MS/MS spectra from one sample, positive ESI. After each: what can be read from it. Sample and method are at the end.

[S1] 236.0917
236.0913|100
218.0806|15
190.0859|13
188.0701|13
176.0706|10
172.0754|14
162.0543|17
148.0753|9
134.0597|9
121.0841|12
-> Likely formula C12H13NO4 ([M+H]+, ion C12H14NO4+). (p = 0.77). tR 0.6 min.
Peak assignments: m/z 134.0597 C8H8NO+; m/z 148.0753 C9H10NO+; m/z 162.0543 C9H8NO2+; m/z 172.0754 C11H10NO+; m/z 176.0706 C10H10NO2+; m/z 188.0701 C11H10NO2+; m/z 190.0859 C11H12NO2+; m/z 218.0806 C12H12NO3+; m/z 236.0913 C12H14NO4+ precursor

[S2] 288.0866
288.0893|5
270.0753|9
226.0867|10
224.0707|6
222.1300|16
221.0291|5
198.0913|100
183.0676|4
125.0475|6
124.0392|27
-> Likely formula C15H13NO5 ([M+H]+, ion C15H14NO5+). (p = 0.87). tR 0.9 min.
Peak assignments: m/z 124.0392 C6H6NO2+; m/z 198.0913 C13H12NO+; m/z 224.0707 C14H10NO2+; m/z 226.0867 C14H12NO2+; m/z 288.0893 C15H14NO5+ precursor

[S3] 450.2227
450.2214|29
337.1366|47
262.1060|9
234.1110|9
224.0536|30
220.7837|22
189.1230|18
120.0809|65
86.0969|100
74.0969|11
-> Likely formula C22H31N3O7 ([M+H]+, ion C22H32N3O7+). This scan alone may not settle the call. (p = 0.83). tR 3.2 min.
Peak assignments: m/z 74.0969 C4H12N+; m/z 86.0969 C5H12N+; m/z 120.0809 C8H10N+; m/z 189.1230 C8H17N2O3+; m/z 450.2214 C22H32N3O7+ precursor

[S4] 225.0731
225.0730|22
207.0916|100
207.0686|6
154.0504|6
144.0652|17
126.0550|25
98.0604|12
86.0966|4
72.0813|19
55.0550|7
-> Tentative composition C9H14NaO5+. Another ion of the same compound would help confirm this. Much of the strong signal is not assigned to this ion. tR 1.7 min.

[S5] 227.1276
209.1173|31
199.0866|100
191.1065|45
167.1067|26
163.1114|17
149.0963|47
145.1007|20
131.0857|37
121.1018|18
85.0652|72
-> [M+H]+ of C12H18O4, probably 12-hydroxyjasmonic acid, O=C(O)CC1CCC(=O)C1CC=CCCO. (p = 0.85). tR 1.9 min.
Peak assignments: m/z 85.0652 C5H9O+ (piece *CC=CCCO); m/z 121.1018 C9H13+; m/z 131.0857 C10H11+; m/z 145.1007 C11H13+; m/z 149.0963 C10H13O+; m/z 163.1114 C11H15O+; m/z 167.1067 C10H15O2+ (piece *C1CCC(=O)C1CC=CCCO); m/z 191.1065 C12H15O2+; m/z 209.1173 C12H17O3+
Ranked candidates for C12H18O4 [M+H]+: 12-hydroxyjasmonic acid, O=C(O)CC1CCC(=O)C1CC=CCCO (85%); 5-[2-(5-acetyloxolan-2-yl)ethyl]oxolan-2-one, CC(=O)C1CCC(CCC2CCC(=O)O2)O1 (3%); none of these (12%)

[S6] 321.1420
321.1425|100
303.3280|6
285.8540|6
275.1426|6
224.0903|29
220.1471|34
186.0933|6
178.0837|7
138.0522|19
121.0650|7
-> Tentative composition C14H22N2NaO5+. This scan alone may not settle the call. tR 2.9 min.

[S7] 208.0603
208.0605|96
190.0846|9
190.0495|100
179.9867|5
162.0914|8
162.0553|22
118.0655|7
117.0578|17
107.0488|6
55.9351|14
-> Likely formula C10H9NO4 ([M+H]+, ion C10H10NO4+). (p = 0.87). tR 0.9 min.
Peak assignments: m/z 107.0488 C7H7O+; m/z 117.0578 C8H7N+•; m/z 118.0655 C8H8N+; m/z 162.0553 C9H8NO2+; m/z 190.0495 C10H8NO3+; m/z 208.0605 C10H10NO4+ precursor

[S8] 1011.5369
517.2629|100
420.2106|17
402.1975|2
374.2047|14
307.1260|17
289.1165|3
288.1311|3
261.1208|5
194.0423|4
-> Likely formula C24H38N4O7 ([2M+Na]+, ion C48H76N8NaO14+). Another ion of the same compound would help confirm this. (p = 0.88). tR 3.4 min.

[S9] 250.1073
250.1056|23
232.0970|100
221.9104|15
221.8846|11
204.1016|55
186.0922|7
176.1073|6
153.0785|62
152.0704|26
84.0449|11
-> Likely formula C13H15NO4 ([M+H]+, ion C13H16NO4+). (p = 0.76). tR 0.6 min.
Peak assignments: m/z 84.0449 C4H6NO+; m/z 152.0704 C8H10NO2+; m/z 153.0785 C8H11NO2+•; m/z 176.1073 C11H14NO+; m/z 186.0922 C12H12NO+; m/z 204.1016 C12H14NO2+; m/z 232.0970 C13H14NO3+; m/z 250.1056 C13H16NO4+ precursor

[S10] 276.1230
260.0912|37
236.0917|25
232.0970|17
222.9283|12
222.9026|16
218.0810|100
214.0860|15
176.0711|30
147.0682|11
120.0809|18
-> Likely formula C15H17NO4 ([M+H]+, ion C15H18NO4+). (p = 0.80). tR 2.4 min.
Peak assignments: m/z 120.0809 C8H10N+; m/z 147.0682 C9H9NO+•; m/z 176.0711 C10H10NO2+; m/z 214.0860 C13H12NO2+; m/z 218.0810 C12H12NO3+; m/z 232.0970 C13H14NO3+; m/z 236.0917 C12H14NO4+; m/z 260.0912 C14H14NO4+

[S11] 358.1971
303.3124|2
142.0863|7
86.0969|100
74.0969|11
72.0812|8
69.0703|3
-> Tentative composition C16H28N3O6+. The call may need more than this one scan. (p = 0.73). tR 2.5 min.
Peak assignments: m/z 72.0812 C4H10N+; m/z 74.0969 C4H12N+; m/z 86.0969 C5H12N+; m/z 142.0863 C7H12NO2+

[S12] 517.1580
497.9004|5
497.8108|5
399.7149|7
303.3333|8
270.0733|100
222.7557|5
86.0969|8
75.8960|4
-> Tentative composition C26H24F3N2O6+. (p = 0.63). tR 3.1 min.
Peak assignments: m/z 86.0969 C5H12N+

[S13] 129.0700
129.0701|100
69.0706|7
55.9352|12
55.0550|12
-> Tentative composition C10H9+. tR 3.5 min.

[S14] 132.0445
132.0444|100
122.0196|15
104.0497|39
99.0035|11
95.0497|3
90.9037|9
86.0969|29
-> Tentative composition C8H6NO+. This scan alone may not settle the call. tR 0.8 min.

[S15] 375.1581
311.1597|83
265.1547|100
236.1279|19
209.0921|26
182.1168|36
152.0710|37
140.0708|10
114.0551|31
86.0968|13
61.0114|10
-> Fragments with one fitting formula: 152.0710 C8H10NO2+, 140.0708 C7H10NO2+, 114.0551 C5H8NO2+, 86.0968 C5H12N+. No formula scored well. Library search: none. tR 2.5 min.

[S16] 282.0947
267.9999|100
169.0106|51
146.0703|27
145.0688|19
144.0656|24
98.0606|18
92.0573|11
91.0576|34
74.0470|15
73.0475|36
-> The ion is C11H17NNaO6+. Another ion of the same compound would help confirm this. Much of the strong signal is not assigned to this ion. tR 2.4 min.

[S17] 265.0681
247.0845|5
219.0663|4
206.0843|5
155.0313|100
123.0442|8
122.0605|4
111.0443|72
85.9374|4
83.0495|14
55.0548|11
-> Tentative composition C11H14NaO6+. Another ion of the same compound would help confirm this. (p = 0.83). tR 2.3 min.
Peak assignments: m/z 55.0548 C4H7+; m/z 83.0495 C5H7O+; m/z 111.0443 C6H7O2+; m/z 123.0442 C7H7O2+; m/z 155.0313 C5H8NaO4+

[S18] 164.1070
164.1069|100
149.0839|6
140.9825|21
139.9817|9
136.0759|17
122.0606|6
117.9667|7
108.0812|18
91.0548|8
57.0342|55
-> Likely formula C10H13NO ([M+H]+, ion C10H14NO+). (p = 0.84). tR 2.9 min.
Peak assignments: m/z 57.0342 C3H5O+; m/z 91.0548 C7H7+; m/z 108.0812 C7H10N+; m/z 122.0606 C7H8NO+; m/z 136.0759 C8H10NO+; m/z 149.0839 C9H11NO+•; m/z 164.1069 C10H14NO+ precursor
Ranked candidates for C10H13NO [M+H]+: 5-propionyl-2,3-dihydro-1H-pyrrolizine, CCC(=O)c1ccc2n1CCC2 (41%); none of these (59%)

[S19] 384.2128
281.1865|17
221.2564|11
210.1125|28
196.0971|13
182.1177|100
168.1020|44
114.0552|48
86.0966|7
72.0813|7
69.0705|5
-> Candidate ion formulas, none certain: C18H30N3O6+ (84% of fragment height). The first would be C18H29N3O6 as [M+H]+. If C18H30N3O6+: assigned ions: 281.1865 C15H25N2O3+, 210.1125 C11H16NO3+, 196.0971 C10H14NO3+, 182.1177 C10H16NO2+, 168.1020 C9H14NO2+, 114.0552 C5H8NO2+, 86.0966 C5H12N+, 72.0813 C4H10N+, 69.0705 C5H9+. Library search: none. tR 3.5 min.

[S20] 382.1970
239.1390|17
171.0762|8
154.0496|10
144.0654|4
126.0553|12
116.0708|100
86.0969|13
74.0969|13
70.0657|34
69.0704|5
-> Likely formula C18H27N3O6 ([M+H]+, ion C18H28N3O6+). (p = 0.89). tR 2.8 min.
Peak assignments: m/z 69.0704 C5H9+; m/z 70.0657 C4H8N+; m/z 74.0969 C4H12N+; m/z 86.0969 C5H12N+; m/z 116.0708 C5H10NO2+; m/z 126.0553 C6H8NO2+; m/z 144.0654 C6H10NO3+; m/z 154.0496 C7H8NO3+; m/z 171.0762 C7H11N2O3+; m/z 239.1390 C12H19N2O3+

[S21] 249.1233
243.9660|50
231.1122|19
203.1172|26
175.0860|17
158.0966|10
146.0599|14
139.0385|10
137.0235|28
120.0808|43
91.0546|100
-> Likely formula C13H16N2O3 ([M+H]+, ion C13H17N2O3+). (p = 0.82). tR 0.7 min.
Peak assignments: m/z 91.0546 C7H7+; m/z 120.0808 C8H10N+; m/z 137.0235 C7H5O3+; m/z 139.0385 C7H7O3+; m/z 146.0599 C9H8NO+; m/z 158.0966 C11H12N+; m/z 175.0860 C10H11N2O+; m/z 231.1122 C13H15N2O2+
Ranked candidates for C13H16N2O3 [M+H]+: 3-benzyl-6-(2-hydroxyethyl)piperazine-2,5-dione, O=C1NC(Cc2ccccc2)C(=O)NC1CCO (23%); 6-benzyl-3-(hydroxymethyl)-3-methylpiperazine-2,5-dione, CC1(CO)NC(=O)C(Cc2ccccc2)NC1=O (4%); none of these (73%)

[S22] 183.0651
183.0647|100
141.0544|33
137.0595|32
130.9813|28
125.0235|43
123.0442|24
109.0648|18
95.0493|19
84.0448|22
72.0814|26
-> Likely formula C9H10O4 ([M+H]+, ion C9H11O4+). (p = 0.83). tR 0.7 min.
Peak assignments: m/z 95.0493 C6H7O+; m/z 109.0648 C7H9O+; m/z 123.0442 C7H7O2+; m/z 125.0235 C6H5O3+; m/z 137.0595 C8H9O2+; m/z 141.0544 C7H9O3+; m/z 183.0647 C9H11O4+ precursor

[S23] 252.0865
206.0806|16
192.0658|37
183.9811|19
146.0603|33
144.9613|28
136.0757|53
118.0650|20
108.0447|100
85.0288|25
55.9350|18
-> Likely formula C12H13NO5 ([M+H]+, ion C12H14NO5+). (p = 0.81). tR 1.5 min.
Peak assignments: m/z 85.0288 C4H5O2+; m/z 108.0447 C6H6NO+; m/z 118.0650 C8H8N+; m/z 136.0757 C8H10NO+; m/z 146.0603 C9H8NO+; m/z 192.0658 C10H10NO3+; m/z 206.0806 C11H12NO3+

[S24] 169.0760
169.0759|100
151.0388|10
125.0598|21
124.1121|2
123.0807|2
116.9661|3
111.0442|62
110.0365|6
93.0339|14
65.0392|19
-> Fragments with one fitting formula: 65.0392 C5H5+. No formula scored well. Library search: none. tR 1.5 min.

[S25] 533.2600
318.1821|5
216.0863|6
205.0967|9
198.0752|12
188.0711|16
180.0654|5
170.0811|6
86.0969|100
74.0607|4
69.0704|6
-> Fragments with one fitting formula: 170.0811 C8H12NO3+, 86.0969 C5H12N+, 69.0704 C5H9+. Possible markers: 86.0969 (leucine or isoleucine immonium). No formula scored well. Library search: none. tR 3.5 min.

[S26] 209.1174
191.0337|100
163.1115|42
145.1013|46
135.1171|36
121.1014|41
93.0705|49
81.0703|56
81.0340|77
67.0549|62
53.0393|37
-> The ion is C12H17O3+. May be an in-source fragment. (p = 1.00). tR 2.9 min.
Peak assignments: m/z 53.0393 C4H5+; m/z 67.0549 C5H7+; m/z 81.0340 C5H5O+; m/z 81.0703 C6H9+; m/z 93.0705 C7H9+; m/z 121.1014 C9H13+; m/z 135.1171 C10H15+; m/z 145.1013 C11H13+; m/z 163.1115 C11H15O+

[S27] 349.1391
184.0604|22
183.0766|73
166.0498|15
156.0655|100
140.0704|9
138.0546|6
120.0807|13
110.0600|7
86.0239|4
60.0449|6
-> Tentative composition C17H21N2O6+. Another ion of the same compound would help confirm this. (p = 0.64). tR 2.7 min.
Peak assignments: m/z 60.0449 C2H6NO+; m/z 86.0239 C3H4NO2+; m/z 110.0600 C6H8NO+; m/z 120.0807 C8H10N+; m/z 138.0546 C7H8NO2+; m/z 140.0704 C7H10NO2+; m/z 156.0655 C7H10NO3+; m/z 166.0498 C8H8NO3+; m/z 183.0766 C8H11N2O3+; m/z 184.0604 C8H10NO4+

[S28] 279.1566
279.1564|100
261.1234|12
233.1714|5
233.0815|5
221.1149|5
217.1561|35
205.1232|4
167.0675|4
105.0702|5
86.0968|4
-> Fragments with one fitting formula: 86.0968 C5H12N+. No formula scored well. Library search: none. tR 3.0 min.

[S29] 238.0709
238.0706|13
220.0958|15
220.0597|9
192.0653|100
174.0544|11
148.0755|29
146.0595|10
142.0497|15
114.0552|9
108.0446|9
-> Likely formula C11H11NO5 ([M+H]+, ion C11H12NO5+). (p = 0.71). tR 0.7 min.
Peak assignments: m/z 108.0446 C6H6NO+; m/z 114.0552 C5H8NO2+; m/z 142.0497 C6H8NO3+; m/z 146.0595 C9H8NO+; m/z 148.0755 C9H10NO+; m/z 174.0544 C10H8NO2+; m/z 192.0653 C10H10NO3+; m/z 238.0706 C11H12NO5+ precursor

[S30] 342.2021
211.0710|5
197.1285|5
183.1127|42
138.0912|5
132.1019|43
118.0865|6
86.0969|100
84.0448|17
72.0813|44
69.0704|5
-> Likely formula C16H27N3O5 ([M+H]+, ion C16H28N3O5+). (p = 0.82). tR 2.2 min.
Peak assignments: m/z 69.0704 C5H9+; m/z 72.0813 C4H10N+; m/z 84.0448 C4H6NO+; m/z 86.0969 C5H12N+; m/z 118.0865 C5H12NO2+; m/z 132.1019 C6H14NO2+; m/z 138.0912 C8H12NO+; m/z 183.1127 C9H15N2O2+; m/z 197.1285 C10H17N2O2+; m/z 211.0710 C9H11N2O4+
Ranked candidates for C16H27N3O5 [M+H]+: CC(C)CC(NC(=O)C(NC(=O)C1CCC(=O)N1)C(C)C)C(=O)O (in silico) (9%); CCC(C)C(NC(=O)C(NC(=O)C1CCC(=O)N1)C(C)C)C(=O)O (in silico) (4%); none of these (87%)

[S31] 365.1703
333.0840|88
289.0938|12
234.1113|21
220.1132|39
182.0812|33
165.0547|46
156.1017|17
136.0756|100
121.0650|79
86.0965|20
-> Likely formula C18H24N2O6 ([M+H]+, ion C18H25N2O6+). This scan alone may not settle the call. (p = 0.90). tR 3.1 min.
Peak assignments: m/z 86.0965 C5H12N+; m/z 121.0650 C8H9O+; m/z 136.0756 C8H10NO+; m/z 156.1017 C8H14NO2+; m/z 165.0547 C9H9O3+; m/z 182.0812 C9H12NO3+; m/z 220.1132 C16H14N+

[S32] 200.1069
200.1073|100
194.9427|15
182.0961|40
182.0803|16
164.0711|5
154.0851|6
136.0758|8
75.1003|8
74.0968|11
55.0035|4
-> Likely formula C13H13NO ([M+H]+, ion C13H14NO+). tR 0.9 min.

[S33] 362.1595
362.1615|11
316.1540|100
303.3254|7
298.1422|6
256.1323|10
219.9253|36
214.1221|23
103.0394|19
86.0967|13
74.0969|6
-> Likely formula C19H23NO6 ([M+H]+, ion C19H24NO6+). (p = 0.86). tR 3.1 min.
Peak assignments: m/z 74.0969 C4H12N+; m/z 86.0967 C5H12N+; m/z 103.0394 C4H7O3+; m/z 214.1221 C14H16NO+; m/z 316.1540 C18H22NO4+; m/z 362.1615 C19H24NO6+ precursor
Ranked candidates for C19H23NO6 [M+H]+: CCC(C)C(NC(=O)COc1ccc2c(C)c(C)c(=O)oc2c1)C(=O)O (16%); Cc1cc(=O)oc2cc(OC(C)C(=O)NC(CC(C)C)C(=O)O)ccc12 (14%); N-{[(3,4-dimethyl-2-oxo-2H-chromen-7-yl)oxy]acetyl}-leucine, Cc1c(C)c2ccc(OCC(=O)NC(CC(C)C)C(=O)O)cc2oc1=O (6%); none of these (64%)

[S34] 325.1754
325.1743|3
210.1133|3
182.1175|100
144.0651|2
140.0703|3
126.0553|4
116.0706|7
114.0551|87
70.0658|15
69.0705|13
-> Tentative composition C16H25N2O5+. Another ion of the same compound would help confirm this. (p = 0.80). tR 3.2 min.
Peak assignments: m/z 69.0705 C5H9+; m/z 70.0658 C4H8N+; m/z 114.0551 C5H8NO2+; m/z 116.0706 C5H10NO2+; m/z 182.1175 C10H16NO2+; m/z 325.1743 C16H25N2O5+ precursor

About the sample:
Listed for the study as a whole: Botrytis cinerea, Bacillus subtilis
Instrument: Q Exactive HF
Method: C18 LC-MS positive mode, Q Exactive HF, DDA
Study: Botrytis-Bacillus - Interaction
Keywords: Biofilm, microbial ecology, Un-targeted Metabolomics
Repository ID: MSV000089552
